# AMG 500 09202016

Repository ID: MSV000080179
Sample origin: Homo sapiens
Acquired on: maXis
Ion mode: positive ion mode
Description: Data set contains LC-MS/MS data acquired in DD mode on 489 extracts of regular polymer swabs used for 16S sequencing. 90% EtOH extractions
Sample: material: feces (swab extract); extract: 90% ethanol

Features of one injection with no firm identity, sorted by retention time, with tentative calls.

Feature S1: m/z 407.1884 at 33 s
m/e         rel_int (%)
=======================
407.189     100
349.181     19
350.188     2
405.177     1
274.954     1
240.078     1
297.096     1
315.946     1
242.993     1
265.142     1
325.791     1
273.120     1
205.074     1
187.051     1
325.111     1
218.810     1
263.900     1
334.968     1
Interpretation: Ion formula probably C16H32NaO10+. Estimated probability 0.59.
Fragment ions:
  407.189 C16H32NaO10+ (precursor)
  349.181 C14H30NaO8+ (C2H2O2 lost)

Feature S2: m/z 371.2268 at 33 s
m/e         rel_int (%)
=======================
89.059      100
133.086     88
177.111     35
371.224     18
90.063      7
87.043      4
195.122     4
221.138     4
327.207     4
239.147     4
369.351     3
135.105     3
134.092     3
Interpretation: Likely Octaethylene glycol, OCCOCCOCCOCCOCCOCCOCCOCCO (C16H34O9, [M+H]+). Estimated probability 0.90.
Possible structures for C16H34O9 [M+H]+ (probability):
  0.90 Octaethylene glycol, OCCOCCOCCOCCOCCOCCOCCOCCO
  0.10 not listed
Fragment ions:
  371.224 C16H35O9+ (precursor)
  195.122 C8H19O5+ (piece *OCCOCCOCCOCCO)
  177.111 C8H17O4+ (piece *CCOCCOCCOCCO)
  133.086 C6H13O3+ (piece *CCOCCOCCO)
  89.059 C4H9O2+ (piece *CCOCCO)

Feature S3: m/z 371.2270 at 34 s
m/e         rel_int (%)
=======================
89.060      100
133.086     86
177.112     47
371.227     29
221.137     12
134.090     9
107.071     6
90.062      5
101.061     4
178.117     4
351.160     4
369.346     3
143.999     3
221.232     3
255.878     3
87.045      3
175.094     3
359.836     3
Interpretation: Likely Octaethylene glycol, OCCOCCOCCOCCOCCOCCOCCOCCO (C16H34O9, [M+H]+). Estimated probability 0.88.
Possible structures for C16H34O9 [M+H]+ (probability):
  0.88 Octaethylene glycol, OCCOCCOCCOCCOCCOCCOCCOCCO
  0.12 not listed
Fragment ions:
  371.227 C16H35O9+ (precursor)
  221.137 C10H21O5+ (piece *CCOCCOCCOCCOCCO)
  177.112 C8H17O4+ (piece *CCOCCOCCOCCO)
  133.086 C6H13O3+ (piece *CCOCCOCCO)
  107.071 C4H11O3+ (piece *OCCOCCO)
  89.060 C4H9O2+ (piece *CCOCCO)

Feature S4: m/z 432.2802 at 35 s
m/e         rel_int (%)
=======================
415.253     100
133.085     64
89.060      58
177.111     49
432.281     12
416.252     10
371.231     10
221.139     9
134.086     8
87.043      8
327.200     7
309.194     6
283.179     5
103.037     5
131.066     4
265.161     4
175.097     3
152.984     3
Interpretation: Likely Nonaethylene glycol, OCCOCCOCCOCCOCCOCCOCCOCCOCCO (C18H38O10, [M+NH4]+). Estimated probability 0.84.
Possible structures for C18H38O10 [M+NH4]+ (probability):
  0.84 Nonaethylene glycol, OCCOCCOCCOCCOCCOCCOCCOCCOCCO
  0.16 not listed
Fragment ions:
  432.281 C18H42NO10+ (precursor)
  415.253 C18H39O10+ (NH3 lost)
  327.200 C14H31O8+ (piece *OCCOCCOCCOCCOCCOCCOCCO)
  221.139 C10H21O5+ (piece *CCOCCOCCOCCOCCO)
  177.111 C8H17O4+ (piece *CCOCCOCCOCCO)
  133.085 C6H13O3+ (piece *CCOCCOCCO)
  89.060 C4H9O2+ (piece *CCOCCO)
  87.043 C4H7O2+

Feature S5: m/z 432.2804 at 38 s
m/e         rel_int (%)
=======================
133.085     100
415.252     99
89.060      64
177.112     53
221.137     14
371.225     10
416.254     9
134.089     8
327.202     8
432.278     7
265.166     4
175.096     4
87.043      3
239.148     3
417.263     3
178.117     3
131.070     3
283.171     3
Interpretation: Likely Nonaethylene glycol, OCCOCCOCCOCCOCCOCCOCCOCCOCCO (C18H38O10, [M+NH4]+). Estimated probability 0.86.
Possible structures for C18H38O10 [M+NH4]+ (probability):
  0.86 Nonaethylene glycol, OCCOCCOCCOCCOCCOCCOCCOCCOCCO
  0.14 not listed
Fragment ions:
  432.278 C18H42NO10+ (precursor)
  415.252 C18H39O10+ (NH3 lost)
  371.225 C16H35O9+ (piece *OCCOCCOCCOCCOCCOCCOCCOCCO)
  327.202 C14H31O8+ (piece *OCCOCCOCCOCCOCCOCCOCCO)
  221.137 C10H21O5+ (piece *CCOCCOCCOCCOCCO)
  177.112 C8H17O4+ (piece *CCOCCOCCOCCO)
  133.085 C6H13O3+ (piece *CCOCCOCCO)
  89.060 C4H9O2+ (piece *CCOCCO)

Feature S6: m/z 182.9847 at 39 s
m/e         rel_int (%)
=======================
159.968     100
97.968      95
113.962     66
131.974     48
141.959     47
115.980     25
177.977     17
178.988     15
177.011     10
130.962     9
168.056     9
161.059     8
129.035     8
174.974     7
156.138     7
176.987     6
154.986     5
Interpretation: Reads as inorganic or metal-containing ion. Estimated probability 0.80.

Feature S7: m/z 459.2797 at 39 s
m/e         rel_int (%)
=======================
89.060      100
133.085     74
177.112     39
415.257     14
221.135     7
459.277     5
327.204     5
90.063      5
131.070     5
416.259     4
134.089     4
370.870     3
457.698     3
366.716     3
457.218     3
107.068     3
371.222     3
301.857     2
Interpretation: Likely decaethylene glycol, OCCOCCOCCOCCOCCOCCOCCOCCOCCOCCO (C20H42O11, [M+H]+). Estimated probability 0.86.
Possible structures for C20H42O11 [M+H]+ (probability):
  0.86 decaethylene glycol, OCCOCCOCCOCCOCCOCCOCCOCCOCCOCCO
  0.14 not listed
Fragment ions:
  459.277 C20H43O11+ (precursor)
  177.112 C8H17O4+ (piece *CCOCCOCCOCCO)
  133.085 C6H13O3+ (piece *CCOCCOCCO)
  131.070 C6H11O3+
  89.060 C4H9O2+ (piece *CCOCCO)

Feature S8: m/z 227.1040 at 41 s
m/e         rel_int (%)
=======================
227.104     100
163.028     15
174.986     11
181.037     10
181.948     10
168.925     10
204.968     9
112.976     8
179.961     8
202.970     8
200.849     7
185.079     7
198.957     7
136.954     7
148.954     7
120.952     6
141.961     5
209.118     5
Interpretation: Unknown.
